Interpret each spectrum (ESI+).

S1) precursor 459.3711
457.3449 0.112
310.2816 0.210
309.2788 1.000 C20H37O2+ (C6H14O4 lost)
261.2586 0.047
121.1055 0.052
83.0878 0.053
80.0547 0.045
Interpretation: C26H51O6+; most likely C26H50O6 as [M+H]+. No structure assigned. This scan alone may not settle the call. (p = 0.74). It comes off at 7.7 min.

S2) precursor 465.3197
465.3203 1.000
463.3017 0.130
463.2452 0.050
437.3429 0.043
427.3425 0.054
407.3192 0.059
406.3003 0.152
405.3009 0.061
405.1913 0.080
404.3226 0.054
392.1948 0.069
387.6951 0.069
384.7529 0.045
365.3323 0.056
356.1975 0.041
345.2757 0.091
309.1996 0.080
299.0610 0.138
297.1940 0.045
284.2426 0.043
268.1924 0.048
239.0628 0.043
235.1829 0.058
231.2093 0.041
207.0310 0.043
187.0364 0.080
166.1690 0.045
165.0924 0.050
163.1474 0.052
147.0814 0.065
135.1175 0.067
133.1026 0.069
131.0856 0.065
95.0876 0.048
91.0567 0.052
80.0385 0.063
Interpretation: Best ion formula, uncertain: C27H45O6+. This scan alone may not settle the call. It comes off at 7.7 min.

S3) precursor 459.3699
459.3719 0.055 precursor
457.3546 0.048
441.3345 0.093
423.3229 0.068
383.3079 0.050
310.2832 0.187
309.2790 1.000 C20H37O2+ (C6H14O4 lost)
178.0918 0.042
166.1014 0.055
165.0979 0.123
125.1307 0.041
111.1200 0.043
109.1017 0.073 C8H13+
93.0665 0.058
Interpretation: A weak lead: FA 18:1 ester of tetraethylene glycol, C26H50O6, [M+H]+. This scan alone may not settle the call. (p = 0.64). It comes off at 7.8 min.

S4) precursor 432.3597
432.3584 0.136 precursor
430.4148 0.047
415.3529 0.294
414.3473 1.000 C26H44N3O+ (H2O lost)
283.2591 0.049
268.1482 0.046
267.1610 0.054
235.2469 0.055
211.0007 0.050
194.9973 0.061
191.1066 0.202 C12H15O2+
151.0772 0.515
150.0669 0.193 C7H8N3O+
139.0747 0.049 C8H11O2+
121.1071 0.053
98.9846 0.222
Interpretation: Best ion formula, uncertain: C26H46N3O2+. This scan alone may not settle the call. (p = 0.69). It comes off at 7.8 min.

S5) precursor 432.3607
430.3500 0.046
415.3516 0.197
414.3497 1.000 C26H44N3O+ (H2O lost)
413.3369 0.065
191.1050 0.078
152.0815 0.085 C7H10N3O+
151.0747 0.306 C9H11O2+
150.0694 0.124
135.0797 0.046 C9H11O+
123.0795 0.056 C8H11O+
98.9837 0.383
Interpretation: Best ion formula, uncertain: C26H46N3O2+. This scan alone may not settle the call. (p = 0.73). It comes off at 7.8 min.

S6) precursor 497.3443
497.3424 1.000 precursor
495.8355 0.117
495.4191 0.061
495.3229 0.502
495.2600 0.042
494.8129 0.055
494.3603 0.046
494.3250 0.068
484.1445 0.041
477.3859 0.050
463.3669 0.054
437.2091 0.042
436.3669 0.032
376.3327 0.032
354.2180 0.034
313.2928 0.046
312.3014 0.085
311.2939 0.679 C20H39O2+ (C6H11NaO5 lost)
309.1877 0.034
307.9121 0.036
249.2602 0.043
229.0432 0.040
221.1257 0.034
178.1001 0.038
165.1115 0.033 C7H17O4+
154.9945 0.034 C4H4NaO5+
137.0585 0.032
133.0870 0.217
103.0401 0.034
98.9848 0.106
95.0856 0.045 C7H11+
89.0601 0.166
87.0437 0.041 C4H7O2+
83.0863 0.032 C6H11+
80.0475 0.034
79.0580 0.032
Interpretation: Best ion formula, uncertain: C26H50NaO7+. This ion alone may not settle the call. (p = 0.76). It comes off at 7.9 min.

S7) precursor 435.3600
433.3581 0.050
432.3575 0.069
415.3530 0.056
191.1081 0.046
151.0754 0.433
116.9940 0.114
98.9836 1.000 H4O4P+
92.0698 0.041
Interpretation: Tentatively Tris(2-ethylhexyl)phosphate, CCCCC(CC)COP(=O)(OCC(CC)CCCC)OCC(CC)CCCC or a related isomer (C24H51O4P, [M+H]+). Class: Organic phosphoric acids and derivatives. (p = 0.55). It comes off at 7.9 min.
Structure candidates for C24H51O4P [M+H]+, most likely first: Tris(2-ethylhexyl)phosphate, CCCCC(CC)COP(=O)(OCC(CC)CCCC)OCC(CC)CCCC: 34%; trioctyl phosphate, CCCCCCCCOP(=O)(OCCCCCCCC)OCCCCCCCC: 4%; didodecyl hydrogen phosphate, CCCCCCCCCCCCOP(=O)(O)OCCCCCCCCCCCC: 3%; something else: 59%

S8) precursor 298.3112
298.3118 0.612 precursor
257.2675 0.140
256.2639 1.000 C16H34NO+ (C3H6 lost)
Interpretation: C19H40NO+; most likely C19H39NO as [M+H]+. No structure assigned. Class: Fatty Acyls. This scan alone may not settle the call. (p = 0.92). It comes off at 7.9 min.

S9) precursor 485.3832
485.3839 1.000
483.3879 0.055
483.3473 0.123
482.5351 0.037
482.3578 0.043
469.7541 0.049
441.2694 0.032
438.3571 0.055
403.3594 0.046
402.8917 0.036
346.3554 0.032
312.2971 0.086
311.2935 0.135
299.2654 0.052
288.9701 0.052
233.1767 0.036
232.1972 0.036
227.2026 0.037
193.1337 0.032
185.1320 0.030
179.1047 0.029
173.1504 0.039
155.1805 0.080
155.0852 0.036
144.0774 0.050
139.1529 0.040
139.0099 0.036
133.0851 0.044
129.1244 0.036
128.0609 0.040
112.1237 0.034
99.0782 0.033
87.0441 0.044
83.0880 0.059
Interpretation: Best ion formula, uncertain: C28H53O6+. It comes off at 7.9 min.

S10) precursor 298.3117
298.3120 0.942 precursor
296.2535 0.042
280.2380 0.044
258.2800 0.044 C16H36NO+ (C3H4 lost)
257.2702 0.228
256.2621 1.000 C16H34NO+ (C3H6 lost)
241.1467 0.063
238.2453 0.044
238.1126 0.059
200.2052 0.049
169.8661 0.044
123.1197 0.080
83.0840 0.042
Interpretation: C19H40NO+; most likely C19H39NO as [M+H]+. No structure assigned. This scan alone may not settle the call. (p = 0.84). It comes off at 7.9 min.
Structure candidates for C19H39NO [M+H]+, most likely first: Hexadecanoic acid propylamide, CCCCCCCCCCCCCCCC(=O)NCCC: 24%; Palmitoylisopropylamide, CCCCCCCCCCCCCCCC(=O)NC(C)C: 5%; something else: 71%

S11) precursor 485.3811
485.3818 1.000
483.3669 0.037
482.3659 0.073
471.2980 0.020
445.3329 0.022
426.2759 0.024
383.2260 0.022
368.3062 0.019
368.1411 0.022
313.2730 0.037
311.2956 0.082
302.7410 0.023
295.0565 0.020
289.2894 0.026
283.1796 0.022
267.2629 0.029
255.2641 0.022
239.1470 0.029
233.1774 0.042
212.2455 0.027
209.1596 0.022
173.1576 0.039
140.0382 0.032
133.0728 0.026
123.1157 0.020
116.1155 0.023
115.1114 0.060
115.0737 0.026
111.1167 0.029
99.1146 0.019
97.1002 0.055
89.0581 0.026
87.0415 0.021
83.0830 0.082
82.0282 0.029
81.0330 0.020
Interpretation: Best ion formula, uncertain: C28H53O6+. This scan alone may not settle the call. It comes off at 7.9 min.

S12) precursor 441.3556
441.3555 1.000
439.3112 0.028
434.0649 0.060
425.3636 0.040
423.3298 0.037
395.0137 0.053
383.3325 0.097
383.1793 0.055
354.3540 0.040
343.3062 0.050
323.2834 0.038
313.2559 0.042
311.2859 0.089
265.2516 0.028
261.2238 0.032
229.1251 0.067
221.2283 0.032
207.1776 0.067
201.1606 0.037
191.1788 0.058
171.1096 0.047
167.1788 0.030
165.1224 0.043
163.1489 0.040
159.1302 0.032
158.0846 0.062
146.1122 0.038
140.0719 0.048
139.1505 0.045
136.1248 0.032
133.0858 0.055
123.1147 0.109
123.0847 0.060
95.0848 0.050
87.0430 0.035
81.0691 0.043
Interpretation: Best ion formula, uncertain: C26H49O5+. This scan alone may not settle the call. It comes off at 7.9 min.

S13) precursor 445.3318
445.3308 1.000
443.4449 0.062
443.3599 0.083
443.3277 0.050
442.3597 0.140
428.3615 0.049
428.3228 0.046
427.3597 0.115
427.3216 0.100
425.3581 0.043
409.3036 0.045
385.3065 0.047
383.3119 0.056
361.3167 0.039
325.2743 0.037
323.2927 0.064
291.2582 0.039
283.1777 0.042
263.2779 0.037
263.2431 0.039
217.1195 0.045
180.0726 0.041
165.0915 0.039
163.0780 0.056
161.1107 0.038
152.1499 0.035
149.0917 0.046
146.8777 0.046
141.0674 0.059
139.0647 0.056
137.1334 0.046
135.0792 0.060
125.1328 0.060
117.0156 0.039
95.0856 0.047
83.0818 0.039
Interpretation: Best ion formula, uncertain: C28H45O4+. It comes off at 7.9 min.

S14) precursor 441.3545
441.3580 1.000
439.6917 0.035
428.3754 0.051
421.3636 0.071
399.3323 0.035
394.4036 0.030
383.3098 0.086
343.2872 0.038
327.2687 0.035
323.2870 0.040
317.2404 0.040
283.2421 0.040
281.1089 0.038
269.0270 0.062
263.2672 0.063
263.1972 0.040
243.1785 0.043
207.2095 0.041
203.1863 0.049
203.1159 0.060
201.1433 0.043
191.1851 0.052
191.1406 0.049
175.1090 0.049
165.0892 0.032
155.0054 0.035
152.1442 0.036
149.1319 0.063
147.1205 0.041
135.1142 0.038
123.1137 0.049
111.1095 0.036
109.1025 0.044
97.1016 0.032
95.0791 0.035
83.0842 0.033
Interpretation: Best ion formula, uncertain: C26H49O5+. This scan alone may not settle the call. It comes off at 7.9 min.

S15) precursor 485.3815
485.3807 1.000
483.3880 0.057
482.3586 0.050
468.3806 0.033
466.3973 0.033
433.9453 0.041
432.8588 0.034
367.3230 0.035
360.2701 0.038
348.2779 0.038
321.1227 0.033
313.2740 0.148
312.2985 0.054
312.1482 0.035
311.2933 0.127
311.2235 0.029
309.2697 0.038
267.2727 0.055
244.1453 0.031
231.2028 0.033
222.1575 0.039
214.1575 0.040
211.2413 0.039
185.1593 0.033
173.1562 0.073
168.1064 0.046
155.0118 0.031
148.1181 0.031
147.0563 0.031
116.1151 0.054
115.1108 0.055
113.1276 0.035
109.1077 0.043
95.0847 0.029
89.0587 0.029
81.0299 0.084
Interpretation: Best ion formula, uncertain: C28H53O6+. This scan alone may not settle the call. It comes off at 8.0 min.

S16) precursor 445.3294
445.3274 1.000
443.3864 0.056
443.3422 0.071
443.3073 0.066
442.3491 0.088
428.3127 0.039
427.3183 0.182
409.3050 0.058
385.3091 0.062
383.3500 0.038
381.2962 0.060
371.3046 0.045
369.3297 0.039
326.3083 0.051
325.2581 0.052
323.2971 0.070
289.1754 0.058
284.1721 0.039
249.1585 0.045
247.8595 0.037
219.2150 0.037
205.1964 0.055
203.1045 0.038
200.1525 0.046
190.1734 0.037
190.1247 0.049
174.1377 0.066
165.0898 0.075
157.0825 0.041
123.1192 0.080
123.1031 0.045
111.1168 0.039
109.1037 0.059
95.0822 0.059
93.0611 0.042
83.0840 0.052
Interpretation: Mass differences fit H2O to 427.3183, C2H4O2 to 385.3091. Low-mass fragments fit 111.1168 C8H15+. No confident formula. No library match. It comes off at 8.0 min.

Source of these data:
Organism or sample type: Homo sapiens
MS platform: maXis
Study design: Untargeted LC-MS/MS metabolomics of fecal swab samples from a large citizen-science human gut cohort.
Clinical group: unhealthy (not otherwise specified)
Extract: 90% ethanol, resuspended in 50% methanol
Material: feces
Dataset: AmericanGut3K dataset
